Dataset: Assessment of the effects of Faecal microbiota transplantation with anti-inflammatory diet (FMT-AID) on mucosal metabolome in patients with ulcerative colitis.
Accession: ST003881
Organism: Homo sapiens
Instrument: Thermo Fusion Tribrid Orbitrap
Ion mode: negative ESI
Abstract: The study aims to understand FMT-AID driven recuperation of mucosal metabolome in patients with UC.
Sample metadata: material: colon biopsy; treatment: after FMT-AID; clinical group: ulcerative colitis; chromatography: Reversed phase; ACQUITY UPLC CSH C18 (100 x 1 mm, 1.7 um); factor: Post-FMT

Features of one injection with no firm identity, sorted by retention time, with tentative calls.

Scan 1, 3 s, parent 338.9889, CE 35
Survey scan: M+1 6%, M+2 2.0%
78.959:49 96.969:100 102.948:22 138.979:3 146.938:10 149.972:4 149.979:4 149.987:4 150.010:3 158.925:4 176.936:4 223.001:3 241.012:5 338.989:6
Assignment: Best ion formula, uncertain: C6H13O12P2-. A better scan would help confirm this. (p = 0.69).
Ranked candidates for C6H14O12P2 [M-H]-: Fosfructose, O=P(O)(O)OCC1OC(O)(COP(=O)(O)O)C(O)C1O 9%; Fructose 2,6-bisphosphate, O=P(O)(O)OCC1OC(CO)(OP(=O)(O)O)C(O)C1O 6%; 1,6-di-O-phosphono-fructose, O=C(COP(=O)(O)O)C(O)C(O)C(O)COP(=O)(O)O 5%; none of these 80%
Peak formulas, by exact mass: m/z 338.989 C6H13O12P2- precursor; m/z 241.012 C6H10O8P-; m/z 96.969 H2O4P-; m/z 78.959 O3P-

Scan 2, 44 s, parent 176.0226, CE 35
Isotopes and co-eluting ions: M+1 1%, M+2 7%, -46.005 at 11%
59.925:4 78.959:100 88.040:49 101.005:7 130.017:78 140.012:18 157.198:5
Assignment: Losses from the precursor: CH2O2 to 130.017. Tentative formulas, best first: C4H7N3O3P- (score 0.55, explains 70%).

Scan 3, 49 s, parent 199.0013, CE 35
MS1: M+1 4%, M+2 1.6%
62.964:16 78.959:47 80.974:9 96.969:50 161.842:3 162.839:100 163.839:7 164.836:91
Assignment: The ion is C4H8O7P-. A better scan would help confirm this. Some main peaks are unassigned, so the spectrum may be mixed.

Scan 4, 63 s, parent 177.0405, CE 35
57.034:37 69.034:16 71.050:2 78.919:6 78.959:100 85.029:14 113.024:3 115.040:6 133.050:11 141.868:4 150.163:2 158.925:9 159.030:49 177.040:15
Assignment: C6H9O6-; most likely C6H10O6 as [M-H]-. No structure assigned. (p = 0.99) The spectrum may be mixed.
Ranked candidates for C6H10O6 [M-H]-: 2,5-dihydroxyhexanedioic acid, O=C(O)C(O)CCC(O)C(=O)O 14%; 2-(2,2-dihydroxyethyl)butanedioic acid, O=C(O)CC(CC(O)O)C(=O)O 5%; O=C(O)CC(CO)C(O)C(=O)O (in silico) 5%; 2-hydroxy-3-(2-hydroxyethyl)butanedioic acid, O=C(O)C(O)C(CCO)C(=O)O 4%; none of these 72%
Peak formulas, by exact mass: m/z 177.040 C6H9O6- precursor; m/z 159.030 C6H7O5-; m/z 133.050 C5H9O4-; m/z 115.040 C5H7O3-; m/z 85.029 C4H5O2-; m/z 69.034 C4H5O-; m/z 57.034 C3H5O-

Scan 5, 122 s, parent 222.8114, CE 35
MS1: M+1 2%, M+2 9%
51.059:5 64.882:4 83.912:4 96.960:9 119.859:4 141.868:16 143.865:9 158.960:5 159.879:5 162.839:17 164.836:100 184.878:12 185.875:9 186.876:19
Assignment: Likely inorganic or metal-containing ion. (p = 0.65)

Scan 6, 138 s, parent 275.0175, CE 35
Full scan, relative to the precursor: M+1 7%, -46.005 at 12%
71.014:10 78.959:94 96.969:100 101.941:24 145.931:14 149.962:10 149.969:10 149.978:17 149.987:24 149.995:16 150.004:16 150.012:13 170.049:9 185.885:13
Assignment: The ion is C6H12O10P-. Class: Organooxygen compounds. A better scan would help confirm this. (p = 0.98).
Peak formulas, by exact mass: m/z 96.969 H2O4P-; m/z 78.959 O3P-; m/z 71.014 C3H3O2-

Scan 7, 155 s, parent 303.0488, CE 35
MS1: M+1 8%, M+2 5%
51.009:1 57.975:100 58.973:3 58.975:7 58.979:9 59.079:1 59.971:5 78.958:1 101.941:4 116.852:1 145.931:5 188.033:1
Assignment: Likely inorganic or metal-containing ion. (p = 0.80)

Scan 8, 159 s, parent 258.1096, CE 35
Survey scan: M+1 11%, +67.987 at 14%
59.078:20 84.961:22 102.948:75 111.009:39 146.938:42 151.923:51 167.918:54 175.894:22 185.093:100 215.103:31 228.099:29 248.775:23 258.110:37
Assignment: Losses from the precursor: CH2O to 228.099, HNCO to 215.103.

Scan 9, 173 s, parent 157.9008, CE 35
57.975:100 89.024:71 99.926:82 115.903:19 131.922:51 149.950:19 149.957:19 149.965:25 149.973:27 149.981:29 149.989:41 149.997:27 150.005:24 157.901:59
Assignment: Likely inorganic or metal-containing ion. (p = 0.80)

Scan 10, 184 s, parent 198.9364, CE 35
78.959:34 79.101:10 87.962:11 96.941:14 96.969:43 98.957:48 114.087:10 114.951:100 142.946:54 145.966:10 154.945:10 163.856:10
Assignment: Likely inorganic or metal-containing ion. (p = 0.80)

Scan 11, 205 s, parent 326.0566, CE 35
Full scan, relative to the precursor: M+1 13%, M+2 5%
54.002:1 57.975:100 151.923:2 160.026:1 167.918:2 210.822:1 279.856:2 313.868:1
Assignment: Likely inorganic or metal-containing ion. (p = 0.80)

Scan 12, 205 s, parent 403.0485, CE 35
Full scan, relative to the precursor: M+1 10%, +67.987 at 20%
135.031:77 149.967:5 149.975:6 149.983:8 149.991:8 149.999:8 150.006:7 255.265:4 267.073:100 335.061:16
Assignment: Tentative formulas, best first: C13H16N4O7PS- (score 0.20, explains 79%).

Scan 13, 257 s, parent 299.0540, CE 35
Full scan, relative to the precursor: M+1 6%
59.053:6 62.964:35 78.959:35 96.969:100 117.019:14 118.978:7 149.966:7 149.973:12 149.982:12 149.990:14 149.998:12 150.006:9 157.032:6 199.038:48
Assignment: Tentative formulas, best first: C9H16O9P- (score 0.96, explains 54%). The first would be C9H17O9P as [M-H]-. Under C9H16O9P-: peaks explained: 199.038 C5H12O6P-, 117.019 C4H5O4-, 96.969 H2O4P-, 78.959 O3P-.

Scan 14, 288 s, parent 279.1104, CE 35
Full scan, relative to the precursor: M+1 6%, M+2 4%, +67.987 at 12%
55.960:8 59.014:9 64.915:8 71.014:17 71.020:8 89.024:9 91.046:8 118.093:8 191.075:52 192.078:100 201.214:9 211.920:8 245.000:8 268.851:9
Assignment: The ion is C11H20NO5S-. What was isolated is the M+1 isotope of that ion.

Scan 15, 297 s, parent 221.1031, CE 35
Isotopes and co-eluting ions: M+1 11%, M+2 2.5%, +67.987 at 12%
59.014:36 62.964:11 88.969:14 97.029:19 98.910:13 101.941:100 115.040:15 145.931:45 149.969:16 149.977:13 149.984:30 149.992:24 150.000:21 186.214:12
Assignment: C9H17O6-; most likely C9H18O6 as [M-H]-. No structure assigned. Some main peaks are unassigned, so the spectrum may be mixed.

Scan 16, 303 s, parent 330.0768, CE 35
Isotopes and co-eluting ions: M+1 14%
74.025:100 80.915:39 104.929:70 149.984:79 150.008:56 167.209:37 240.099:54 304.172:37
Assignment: Best ion formula, uncertain: C12H16N3O6S-. A better scan would help confirm this. (p = 0.69).
Ranked candidates for C12H17N3O6S [M-H]-: O=C(O)CNC(=O)C1CSCN2CN1C(=O)CCC2C(=O)O 15%; none of these 85%
Peak formulas, by exact mass: m/z 240.099 C10H14N3O4-; m/z 74.025 C2H4NO2-

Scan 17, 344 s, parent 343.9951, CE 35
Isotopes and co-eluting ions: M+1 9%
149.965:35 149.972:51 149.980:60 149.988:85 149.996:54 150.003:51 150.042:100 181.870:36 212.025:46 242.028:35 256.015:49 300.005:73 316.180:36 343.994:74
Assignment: Likely inorganic or metal-containing ion. A better scan would help confirm this. (p = 0.78)

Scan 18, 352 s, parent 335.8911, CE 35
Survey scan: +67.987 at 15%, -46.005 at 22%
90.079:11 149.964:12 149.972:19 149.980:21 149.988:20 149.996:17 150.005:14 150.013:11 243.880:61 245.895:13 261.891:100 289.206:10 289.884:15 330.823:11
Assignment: Likely inorganic or metal-containing ion. (p = 0.80)

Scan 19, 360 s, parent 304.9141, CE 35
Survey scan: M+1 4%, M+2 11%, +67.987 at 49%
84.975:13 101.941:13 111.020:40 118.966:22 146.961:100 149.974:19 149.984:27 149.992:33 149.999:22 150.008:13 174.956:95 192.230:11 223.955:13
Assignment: Likely inorganic or metal-containing ion. (p = 0.80)

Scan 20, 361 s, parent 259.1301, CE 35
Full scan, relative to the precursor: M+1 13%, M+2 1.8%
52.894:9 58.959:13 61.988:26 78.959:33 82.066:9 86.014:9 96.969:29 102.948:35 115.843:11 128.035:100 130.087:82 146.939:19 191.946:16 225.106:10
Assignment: The ion is C11H19N2O5-. A better scan would help confirm this. (p = 0.98).
Peak formulas, by exact mass: m/z 130.087 C6H12NO2-; m/z 128.035 C5H6NO3-; m/z 82.066 C5H8N-

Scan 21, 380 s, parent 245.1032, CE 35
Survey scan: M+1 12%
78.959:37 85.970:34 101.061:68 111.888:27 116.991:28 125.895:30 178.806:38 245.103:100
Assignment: Best ion formula, uncertain: C11H17O6-. Some main peaks are unassigned, so the spectrum may be mixed.

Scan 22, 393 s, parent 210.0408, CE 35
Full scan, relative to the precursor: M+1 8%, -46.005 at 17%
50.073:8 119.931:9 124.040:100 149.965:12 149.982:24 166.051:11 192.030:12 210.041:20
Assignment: The ion is C9H8NO5-. A better scan would help confirm this. (p = 0.97).
Peak formulas, by exact mass: m/z 210.041 C9H8NO5- precursor; m/z 192.030 C9H6NO4-; m/z 166.051 C8H8NO3-; m/z 124.040 C6H6NO2-

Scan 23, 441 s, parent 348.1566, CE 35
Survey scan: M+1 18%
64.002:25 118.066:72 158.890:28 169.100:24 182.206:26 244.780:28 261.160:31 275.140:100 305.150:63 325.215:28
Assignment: Best ion formula, uncertain: C17H22N3O5-. Another ion of the same compound would help confirm this. (p = 0.90).
Peak formulas, by exact mass: m/z 305.150 C16H21N2O4-; m/z 275.140 C15H19N2O3-; m/z 261.160 C15H21N2O2-; m/z 118.066 C8H8N-

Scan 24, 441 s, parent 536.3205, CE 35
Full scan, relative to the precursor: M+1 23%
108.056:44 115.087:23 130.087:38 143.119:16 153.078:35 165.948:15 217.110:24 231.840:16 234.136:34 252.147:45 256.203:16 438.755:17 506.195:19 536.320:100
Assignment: C25H42N7O6-; most likely C25H43N7O6 as [M-H]-. No structure assigned. Class: Polypeptides. A better scan would help confirm this. (p = 0.93).
Peak formulas, by exact mass: m/z 536.320 C25H42N7O6- precursor; m/z 256.203 C13H26N3O2-; m/z 252.147 C11H18N5O2-; m/z 234.136 C11H16N5O-; m/z 217.110 C11H13N4O-; m/z 153.078 C6H9N4O-; m/z 143.119 C7H15N2O-; m/z 130.087 C6H12NO2-; m/z 115.087 C5H11N2O-; m/z 108.056 C5H6N3-

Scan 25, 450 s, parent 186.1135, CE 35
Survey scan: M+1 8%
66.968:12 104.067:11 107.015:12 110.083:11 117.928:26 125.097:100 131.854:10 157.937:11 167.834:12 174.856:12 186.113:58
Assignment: Best ion formula, uncertain: C9H16NO3-.

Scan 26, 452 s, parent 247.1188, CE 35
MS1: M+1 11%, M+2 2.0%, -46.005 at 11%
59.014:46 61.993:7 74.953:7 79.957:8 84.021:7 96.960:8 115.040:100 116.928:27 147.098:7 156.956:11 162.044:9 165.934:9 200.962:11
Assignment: The ion is C11H19O6-. A better scan would help confirm this. (p = 0.95).
Peak formulas, by exact mass: m/z 115.040 C5H7O3-; m/z 59.014 C2H3O2-

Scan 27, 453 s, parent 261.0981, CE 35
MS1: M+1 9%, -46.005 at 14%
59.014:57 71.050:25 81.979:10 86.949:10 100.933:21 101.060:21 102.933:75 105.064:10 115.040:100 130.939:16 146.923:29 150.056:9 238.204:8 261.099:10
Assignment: Best ion formula, uncertain: C11H17O7-. (p = 0.78).
Peak formulas, by exact mass: m/z 261.099 C11H17O7- precursor; m/z 115.040 C5H7O3-; m/z 101.060 C5H9O2-; m/z 71.050 C4H7O-; m/z 59.014 C2H3O2-

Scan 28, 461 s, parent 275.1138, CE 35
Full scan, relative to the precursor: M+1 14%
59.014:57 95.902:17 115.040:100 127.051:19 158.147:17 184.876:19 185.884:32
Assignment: Best ion formula, uncertain: C12H19O7-. (p = 0.87).
Peak formulas, by exact mass: m/z 115.040 C5H7O3-; m/z 59.014 C2H3O2-

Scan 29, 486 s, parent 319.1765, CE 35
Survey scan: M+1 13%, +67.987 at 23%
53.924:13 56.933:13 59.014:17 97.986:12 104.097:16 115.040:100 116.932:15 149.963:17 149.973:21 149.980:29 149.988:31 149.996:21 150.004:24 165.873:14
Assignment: Best ion formula, uncertain: C15H27O7-. Some main peaks are unassigned, so the spectrum may be mixed.
